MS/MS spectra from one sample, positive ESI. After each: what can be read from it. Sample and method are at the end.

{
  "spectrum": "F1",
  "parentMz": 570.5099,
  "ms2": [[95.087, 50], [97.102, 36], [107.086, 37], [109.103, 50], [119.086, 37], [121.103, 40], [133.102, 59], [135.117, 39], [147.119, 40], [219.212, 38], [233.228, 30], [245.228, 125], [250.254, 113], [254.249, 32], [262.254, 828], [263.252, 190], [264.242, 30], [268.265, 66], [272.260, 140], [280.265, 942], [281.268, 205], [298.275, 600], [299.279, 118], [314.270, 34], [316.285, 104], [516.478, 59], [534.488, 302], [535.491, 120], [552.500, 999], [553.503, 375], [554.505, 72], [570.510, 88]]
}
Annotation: Composition C34H68NO5+; not identified further. Retention time: 618 s.
Peak formulas, by exact mass: 95.087: C7H11+; 109.103: C8H13+; 133.102: C10H13+; 245.228: C18H29+; 250.254: C17H32N+; 262.254: C18H32N+; 268.265: C17H34NO+; 272.260: C16H34NO2+; 280.265: C18H34NO+; 298.275: C18H36NO2+; 570.510: C34H68NO5+ (precursor)

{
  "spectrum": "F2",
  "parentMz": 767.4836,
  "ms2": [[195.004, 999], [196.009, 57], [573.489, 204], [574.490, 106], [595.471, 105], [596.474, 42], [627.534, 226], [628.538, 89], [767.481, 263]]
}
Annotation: C40H73NaO10P+; most likely C40H73O10P as [M+Na]+. No structure assigned. This scan alone may not settle the call. Retention time: 621 s.
Peak formulas, by exact mass: 195.004: C3H9NaO6P+; 627.534: C39H72NaO4+ (CHO6P lost); 767.481: C40H73NaO10P+ (precursor)

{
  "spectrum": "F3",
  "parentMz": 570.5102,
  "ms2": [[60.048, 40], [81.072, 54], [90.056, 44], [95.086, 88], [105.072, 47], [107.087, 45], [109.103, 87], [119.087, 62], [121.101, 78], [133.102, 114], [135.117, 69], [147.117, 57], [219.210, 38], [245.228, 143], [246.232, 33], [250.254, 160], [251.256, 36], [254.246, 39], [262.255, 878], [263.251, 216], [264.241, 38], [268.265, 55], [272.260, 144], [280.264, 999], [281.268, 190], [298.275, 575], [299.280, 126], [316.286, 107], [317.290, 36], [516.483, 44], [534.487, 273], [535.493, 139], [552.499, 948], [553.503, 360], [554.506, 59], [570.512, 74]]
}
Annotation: C34H68NO5+; most likely C34H67NO5 as [M+H]+. No structure assigned. Retention time: 619 s.
Peak formulas, by exact mass: 90.056: C3H8NO2+; 95.086: C7H11+; 107.087: C8H11+; 109.103: C8H13+; 119.087: C9H11+; 121.101: C9H13+; 133.102: C10H13+; 135.117: C10H15+; 245.228: C18H29+; 250.254: C17H32N+; 262.255: C18H32N+; 268.265: C17H34NO+; 272.260: C16H34NO2+; 280.264: C18H34NO+; 298.275: C18H36NO2+; 316.286: C18H38NO3+; 516.483: C34H62NO2+ (3 H2O lost); 570.512: C34H68NO5+ (precursor)

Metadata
Source given for the study: food metagenome
Mass spectrometer: maXis
Method: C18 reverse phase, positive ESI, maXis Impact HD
Extract: ethanol-water (19:1)
Material: fennel
Food source: plant
Title: GFOP - Food - Italy - Italy plate2
